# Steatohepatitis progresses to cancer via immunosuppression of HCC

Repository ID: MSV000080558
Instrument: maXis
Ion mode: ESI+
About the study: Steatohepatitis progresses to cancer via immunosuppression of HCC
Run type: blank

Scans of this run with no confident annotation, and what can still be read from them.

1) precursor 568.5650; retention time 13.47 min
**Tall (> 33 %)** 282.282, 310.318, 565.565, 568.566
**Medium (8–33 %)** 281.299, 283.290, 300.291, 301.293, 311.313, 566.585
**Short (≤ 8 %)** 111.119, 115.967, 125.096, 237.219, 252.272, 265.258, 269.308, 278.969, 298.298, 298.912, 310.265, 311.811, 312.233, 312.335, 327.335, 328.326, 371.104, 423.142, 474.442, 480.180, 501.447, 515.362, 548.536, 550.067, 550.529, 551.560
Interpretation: Tentative composition C36H74NO3+. This scan alone may not settle the call.

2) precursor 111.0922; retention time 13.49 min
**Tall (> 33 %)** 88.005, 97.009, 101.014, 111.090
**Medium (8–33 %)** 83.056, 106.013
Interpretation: Tentative composition C6H11N2+. Much of the strong signal is not assigned to this ion.

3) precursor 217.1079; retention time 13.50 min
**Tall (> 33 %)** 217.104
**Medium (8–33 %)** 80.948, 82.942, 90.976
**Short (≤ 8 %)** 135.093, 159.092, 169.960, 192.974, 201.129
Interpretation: Reads as inorganic or metal-containing ion. This scan alone may not settle the call.

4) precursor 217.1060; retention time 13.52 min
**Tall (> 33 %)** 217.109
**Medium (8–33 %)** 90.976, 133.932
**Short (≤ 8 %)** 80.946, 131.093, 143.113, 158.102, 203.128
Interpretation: Reads as inorganic or metal-containing ion. This scan alone may not settle the call.

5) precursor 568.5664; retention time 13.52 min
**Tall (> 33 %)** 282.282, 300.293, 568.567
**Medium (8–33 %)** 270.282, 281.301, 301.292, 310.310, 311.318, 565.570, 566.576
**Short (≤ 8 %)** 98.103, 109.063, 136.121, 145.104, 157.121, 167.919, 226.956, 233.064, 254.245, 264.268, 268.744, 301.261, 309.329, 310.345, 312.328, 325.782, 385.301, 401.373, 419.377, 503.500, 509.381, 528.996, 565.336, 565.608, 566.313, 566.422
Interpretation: Tentative composition C36H74NO3+. This scan alone may not settle the call.

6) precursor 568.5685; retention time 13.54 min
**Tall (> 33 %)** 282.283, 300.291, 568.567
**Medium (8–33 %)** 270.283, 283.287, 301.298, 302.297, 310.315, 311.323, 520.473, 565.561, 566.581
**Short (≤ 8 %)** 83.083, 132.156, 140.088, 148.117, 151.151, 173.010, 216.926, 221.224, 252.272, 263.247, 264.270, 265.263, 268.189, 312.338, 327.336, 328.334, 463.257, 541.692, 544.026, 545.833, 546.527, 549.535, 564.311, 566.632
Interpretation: Ion formula C36H74NO3+; adduct and structure open. This scan alone may not settle the call.

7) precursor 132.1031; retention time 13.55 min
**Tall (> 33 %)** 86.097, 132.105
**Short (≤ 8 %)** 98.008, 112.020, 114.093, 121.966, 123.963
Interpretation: Losses from the precursor: CH2O2 to 86.097. Formula candidates: C6H14NO2+ 0.58. The first would be C6H13NO2 as [M+H]+. Assuming C6H14NO2+: main product ions: 114.093 C6H12NO+, 86.097 C5H12N+.

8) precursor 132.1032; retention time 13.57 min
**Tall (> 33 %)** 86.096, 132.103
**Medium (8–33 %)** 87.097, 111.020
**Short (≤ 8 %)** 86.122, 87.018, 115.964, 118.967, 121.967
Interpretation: [M+H]+ of C6H13NO2; a weak lead is Leucine, CC(C)CC(N)C(=O)O or something close to it. Class: Carboxylic acids and derivatives. This scan alone may not settle the call.
Candidates for C6H13NO2 [M+H]+, with the chance of each: Leucine, CC(C)CC(N)C(=O)O, p=0.64; Isoleucine, CCC(C)C(N)C(=O)O, p=0.04; not listed, p=0.32
Assigned peaks: 132.103 = precursor; 86.096 = C5H12N+ (loss of CH2O2)

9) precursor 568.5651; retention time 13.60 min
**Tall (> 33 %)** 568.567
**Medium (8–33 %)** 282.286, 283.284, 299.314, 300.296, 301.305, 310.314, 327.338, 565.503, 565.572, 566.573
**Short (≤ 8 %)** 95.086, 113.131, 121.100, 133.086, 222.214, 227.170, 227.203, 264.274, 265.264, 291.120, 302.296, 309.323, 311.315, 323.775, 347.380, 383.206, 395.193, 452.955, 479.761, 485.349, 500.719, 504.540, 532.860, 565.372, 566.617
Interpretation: Ion formula C36H74NO3+; adduct and structure open. This scan alone may not settle the call. Much of the strong signal is not assigned to this ion.

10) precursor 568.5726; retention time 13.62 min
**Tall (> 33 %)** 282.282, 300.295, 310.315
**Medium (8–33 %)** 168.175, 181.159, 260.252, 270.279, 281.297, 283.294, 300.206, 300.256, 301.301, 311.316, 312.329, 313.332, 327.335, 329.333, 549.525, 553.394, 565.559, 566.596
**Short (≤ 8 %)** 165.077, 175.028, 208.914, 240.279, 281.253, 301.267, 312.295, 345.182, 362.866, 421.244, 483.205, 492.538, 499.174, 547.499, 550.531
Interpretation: Tentative composition C36H74NO3+. This scan alone may not settle the call. Much of the strong signal is not assigned to this ion.

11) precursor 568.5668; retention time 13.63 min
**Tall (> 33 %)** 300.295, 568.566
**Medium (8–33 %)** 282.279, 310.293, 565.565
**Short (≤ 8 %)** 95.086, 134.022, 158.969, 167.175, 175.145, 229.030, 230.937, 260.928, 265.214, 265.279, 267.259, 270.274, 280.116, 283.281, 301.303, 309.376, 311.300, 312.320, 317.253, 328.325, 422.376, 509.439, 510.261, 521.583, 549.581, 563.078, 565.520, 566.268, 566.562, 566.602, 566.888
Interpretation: Tentative composition C36H74NO3+.

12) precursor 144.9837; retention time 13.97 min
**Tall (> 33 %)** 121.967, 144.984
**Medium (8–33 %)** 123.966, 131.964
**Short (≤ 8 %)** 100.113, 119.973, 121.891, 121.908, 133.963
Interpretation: Reads as inorganic or metal-containing ion. This scan alone may not settle the call.

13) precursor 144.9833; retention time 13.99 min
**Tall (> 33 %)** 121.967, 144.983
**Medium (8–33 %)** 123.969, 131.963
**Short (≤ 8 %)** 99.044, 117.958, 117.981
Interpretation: Tentative composition C5H2N2NaS+. This scan alone may not settle the call. Much of the strong signal is not assigned to this ion.

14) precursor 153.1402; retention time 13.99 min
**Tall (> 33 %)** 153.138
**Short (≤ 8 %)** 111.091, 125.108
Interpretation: Tentative composition C9H17N2+. This scan alone may not settle the call.
Assigned peaks: 153.138 = precursor; 125.108 = C7H13N2+ (loss of C2H4); 111.091 = C6H11N2+ (loss of C3H6)

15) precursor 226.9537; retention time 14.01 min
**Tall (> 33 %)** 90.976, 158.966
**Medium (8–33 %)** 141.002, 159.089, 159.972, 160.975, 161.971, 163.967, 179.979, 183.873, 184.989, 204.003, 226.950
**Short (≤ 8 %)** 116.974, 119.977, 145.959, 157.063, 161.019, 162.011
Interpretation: Reads as inorganic or metal-containing ion.

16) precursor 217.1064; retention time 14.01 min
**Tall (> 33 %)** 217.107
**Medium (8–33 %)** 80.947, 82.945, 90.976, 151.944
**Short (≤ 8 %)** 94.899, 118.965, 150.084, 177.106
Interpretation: Reads as inorganic or metal-containing ion. This scan alone may not settle the call.
